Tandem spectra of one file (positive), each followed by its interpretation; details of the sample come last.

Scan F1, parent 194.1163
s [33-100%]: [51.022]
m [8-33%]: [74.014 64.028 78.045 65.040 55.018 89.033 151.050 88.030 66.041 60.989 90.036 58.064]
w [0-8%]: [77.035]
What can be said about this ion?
Best ion formula, uncertain: C11H16NO2+. (p = 0.51). RT = 8 s.
Fragment ions: 51.022: C4H3+ | 55.018: C3H3O+ | 58.064: C3H8N+ | 65.040: C5H5+

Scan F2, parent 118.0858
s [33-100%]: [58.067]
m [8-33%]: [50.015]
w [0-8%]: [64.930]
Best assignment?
The ion is C5H12NO2+. (p = 0.98). RT = 11 s.
Fragment ions: 58.067: C3H8N+

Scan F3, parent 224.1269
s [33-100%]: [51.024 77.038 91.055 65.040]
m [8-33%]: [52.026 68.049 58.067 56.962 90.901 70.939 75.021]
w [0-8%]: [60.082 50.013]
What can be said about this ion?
The ion is C12H18NO3+. This scan alone may not settle the call. (p = 0.98). RT = 16 s.
Fragment ions: 51.024: C4H3+ | 60.082: C3H10N+ | 65.040: C5H5+ | 68.049: C4H6N+ | 77.038: C6H5+ | 91.055: C7H7+

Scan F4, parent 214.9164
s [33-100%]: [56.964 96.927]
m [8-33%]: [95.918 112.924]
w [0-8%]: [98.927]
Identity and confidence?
Reads as inorganic or metal-containing ion. (p = 0.80). RT = 18 s

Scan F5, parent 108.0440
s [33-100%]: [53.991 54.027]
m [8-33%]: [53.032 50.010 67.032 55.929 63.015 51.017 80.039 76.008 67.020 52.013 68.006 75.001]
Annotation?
Best ion formula, uncertain: C6H6NO+. This scan alone may not settle the call. Some main peaks are unassigned, so the spectrum may be mixed. RT = 22 s

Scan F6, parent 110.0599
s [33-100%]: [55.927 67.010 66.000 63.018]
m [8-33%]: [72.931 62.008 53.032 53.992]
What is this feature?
The ion is C6H8NO+. This scan alone may not settle the call. Some main peaks are unassigned, so the spectrum may be mixed. RT = 30 s

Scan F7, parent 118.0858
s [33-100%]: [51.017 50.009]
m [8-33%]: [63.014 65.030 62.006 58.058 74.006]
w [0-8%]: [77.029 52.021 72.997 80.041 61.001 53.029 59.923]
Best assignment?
The ion is C5H12NO2+. This scan alone may not settle the call. Some main peaks are unassigned, so the spectrum may be mixed. RT = 30 s

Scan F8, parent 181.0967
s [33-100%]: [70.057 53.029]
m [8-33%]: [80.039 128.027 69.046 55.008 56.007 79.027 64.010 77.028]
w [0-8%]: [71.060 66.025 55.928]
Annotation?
Best ion formula, uncertain: C9H13N2O2+. Some main peaks are unassigned, so the spectrum may be mixed. RT = 32 s

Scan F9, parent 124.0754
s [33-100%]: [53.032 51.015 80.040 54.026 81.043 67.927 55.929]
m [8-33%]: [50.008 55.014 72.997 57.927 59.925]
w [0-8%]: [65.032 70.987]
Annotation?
The ion is C7H10NO+. Some main peaks are unassigned, so the spectrum may be mixed. RT = 36 s

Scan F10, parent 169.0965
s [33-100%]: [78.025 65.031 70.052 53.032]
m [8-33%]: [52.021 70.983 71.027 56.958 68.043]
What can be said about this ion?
Best ion formula, uncertain: C8H13N2O2+. This scan alone may not settle the call. Some main peaks are unassigned, so the spectrum may be mixed. RT = 37 s

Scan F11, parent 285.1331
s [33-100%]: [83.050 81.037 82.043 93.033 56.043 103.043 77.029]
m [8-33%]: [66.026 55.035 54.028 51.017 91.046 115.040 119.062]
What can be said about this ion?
Small ions: 83.050 C5H7O+. No confident formula. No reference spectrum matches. RT = 38 s

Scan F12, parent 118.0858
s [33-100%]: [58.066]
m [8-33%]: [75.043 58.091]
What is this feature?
The ion is C5H12NO2+. This scan alone may not settle the call. (p = 0.97). RT = 40 s.
Fragment ions: 58.066: C3H8N+ | 75.043: C3H7O2+

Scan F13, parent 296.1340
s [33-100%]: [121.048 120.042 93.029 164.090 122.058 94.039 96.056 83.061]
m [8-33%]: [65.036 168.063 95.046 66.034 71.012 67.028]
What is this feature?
Likely N6,N6-Dimethyladenosine, CN(C)c1ncnc2c1ncn2C1OC(CO)C(O)C1O (C12H17N5O4, [M+H]+). (p = 0.82). RT = 40 s.
Structure candidates for C12H17N5O4 [M+H]+, most likely first: N6,N6-Dimethyladenosine, CN(C)c1ncnc2c1ncn2C1OC(CO)C(O)C1O, p=0.82 | none of these, p=0.18
Fragment ions: 66.034: C4H4N+ | 67.028: C3H3N2+ | 71.012: C3H3O2+ | 83.061: C4H7N2+ | 94.039: C4H4N3+ | 96.056: C4H6N3+ | 164.090: C6H14NO4+

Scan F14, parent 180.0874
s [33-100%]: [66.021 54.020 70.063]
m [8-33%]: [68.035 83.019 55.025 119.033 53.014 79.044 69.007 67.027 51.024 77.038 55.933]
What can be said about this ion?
Ion C7H10N5O+, likely [M+H]+ of C7H9N5O; structure open. This scan alone may not settle the call. (p = 0.86). RT = 42 s.
Structure candidates for C7H9N5O [M+H]+, most likely first: 1-methyl-2-(methylamino)-7H-purin-6-one, CNc1nc2nc[nH]c2c(=O)n1C, p=0.09 | Cn1cnc2c1c(O)nc(=N)n2C, p=0.04 | CN(C)c1nc2nc[nH]c2c(=O)[nH]1, p=0.03 | none of these, p=0.84
Fragment ions: 51.024: C4H3+ | 53.014: C2HN2+ | 69.007: C2HN2O+ | 119.033: C5H3N4+

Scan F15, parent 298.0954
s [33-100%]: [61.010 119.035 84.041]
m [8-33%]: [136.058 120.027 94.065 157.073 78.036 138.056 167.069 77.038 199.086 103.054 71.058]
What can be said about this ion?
[M+H]+ of C11H15N5O3S; best candidate, uncertain: 5'-methylthioadenosine, CSCC1OC(n2cnc3c(N)ncnc32)C(O)C1O. Class: 5'-deoxyribonucleosides. (p = 0.56). RT = 45 s.
Structure candidates for C11H15N5O3S [M+H]+, most likely first: 5'-methylthioadenosine, CSCC1OC(n2cnc3c(N)ncnc32)C(O)C1O, p=0.56 | CSC1C(O)C(CO)OC1n1cnc2c(N)ncnc21, p=0.07 | CC1(n2cnc3c(N)ncnc32)OC(CO)C(O)C1S, p=0.05 | CSCC1OC(n2cnc3ncnc(N)c32)C(O)C1O, p=0.04 | none of these, p=0.28
Fragment ions: 61.010: C2H5S+ | 77.038: C6H5+ | 78.036: C2H8NS+ | 94.065: C6H8N+ | 103.054: C8H7+ | 119.035: C5H3N4+ | 138.056: C7H8NO2+

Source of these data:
Sample origin: Antarctic bacteria
Mass spectrometer: Agilent QTOF
Study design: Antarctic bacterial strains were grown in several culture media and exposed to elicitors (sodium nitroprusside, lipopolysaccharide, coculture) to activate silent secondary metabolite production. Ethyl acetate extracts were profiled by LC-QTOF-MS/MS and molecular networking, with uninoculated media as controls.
Medium: IMA
Dataset: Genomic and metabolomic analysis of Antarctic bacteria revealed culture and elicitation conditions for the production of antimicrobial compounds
Tags: Metabolome, Antarctic, Bacteria
Repository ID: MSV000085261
